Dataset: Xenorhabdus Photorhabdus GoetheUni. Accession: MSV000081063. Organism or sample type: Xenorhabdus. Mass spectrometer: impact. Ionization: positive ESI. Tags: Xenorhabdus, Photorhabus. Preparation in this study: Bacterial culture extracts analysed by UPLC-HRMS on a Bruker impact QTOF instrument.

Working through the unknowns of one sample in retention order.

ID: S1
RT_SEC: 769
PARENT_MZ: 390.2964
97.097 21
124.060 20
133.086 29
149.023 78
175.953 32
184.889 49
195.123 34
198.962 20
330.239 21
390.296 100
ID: Ion formula C22H41NNaO3+; adduct and structure open. This ion alone may not settle the call. Much of the strong signal is not assigned to this ion.

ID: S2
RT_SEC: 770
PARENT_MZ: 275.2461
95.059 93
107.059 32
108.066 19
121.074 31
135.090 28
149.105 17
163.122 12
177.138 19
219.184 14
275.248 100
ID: Tentative composition C18H31N2+. This scan alone may not settle the call. Confidence 0.78.
Peak assignments: 95.059 = C5H7N2+; 107.059 = C6H7N2+; 121.074 = C7H9N2+; 135.090 = C8H11N2+; 149.105 = C9H13N2+; 163.122 = C10H15N2+; 177.138 = C11H17N2+ (loss of C7H14); 219.184 = C14H23N2+ (loss of C4H8); 275.248 = C18H31N2+ (precursor)

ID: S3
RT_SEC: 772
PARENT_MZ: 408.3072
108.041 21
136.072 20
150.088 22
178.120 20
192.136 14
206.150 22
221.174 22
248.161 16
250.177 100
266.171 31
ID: Ranked ion formulas (unconfirmed): C24H42NO4+ 0.59. Assuming C24H42NO4+: main product ions: 266.171 C15H24NO3+, 250.177 C15H24NO2+, 248.161 C15H22NO2+, 221.174 C11H25O4+, 206.150 C13H20NO+, 192.136 C12H18NO+, 178.120 C11H16NO+.

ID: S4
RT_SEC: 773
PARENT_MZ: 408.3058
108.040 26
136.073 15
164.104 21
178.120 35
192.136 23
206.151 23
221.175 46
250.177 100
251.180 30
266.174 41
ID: Ranked ion formulas (unconfirmed): C24H42NO4+ 0.38.

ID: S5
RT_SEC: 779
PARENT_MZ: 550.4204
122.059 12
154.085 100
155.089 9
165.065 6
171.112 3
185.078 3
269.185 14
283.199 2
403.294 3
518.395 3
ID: Ranked ion formulas (unconfirmed): C31H56N3O5+ 0.14.

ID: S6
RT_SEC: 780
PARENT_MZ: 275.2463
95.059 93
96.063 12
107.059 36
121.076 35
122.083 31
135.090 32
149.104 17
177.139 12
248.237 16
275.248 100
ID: Tentative composition C18H31N2+. Confidence 0.82.
Peak assignments: 95.059 = C5H7N2+; 107.059 = C6H7N2+; 121.076 = C7H9N2+; 135.090 = C8H11N2+; 248.237 = C17H30N+ (loss of HCN); 275.248 = C18H31N2+ (precursor)

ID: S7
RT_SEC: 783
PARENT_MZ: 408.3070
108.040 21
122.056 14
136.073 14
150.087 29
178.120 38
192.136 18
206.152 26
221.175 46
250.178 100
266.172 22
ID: Ranked ion formulas (unconfirmed): C24H42NO4+ 0.86. Top candidate: [M+H]+ of C24H41NO4. Assuming C24H42NO4+: assigned ions: 266.172 C15H24NO3+, 250.178 C15H24NO2+, 206.152 C13H20NO+, 192.136 C12H18NO+, 178.120 C11H16NO+, 136.073 C8H10NO+.

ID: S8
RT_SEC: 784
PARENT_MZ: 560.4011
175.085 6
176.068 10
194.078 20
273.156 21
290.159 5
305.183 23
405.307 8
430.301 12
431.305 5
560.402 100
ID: Ranked ion formulas (unconfirmed): C30H59NO6P+ 0.16.
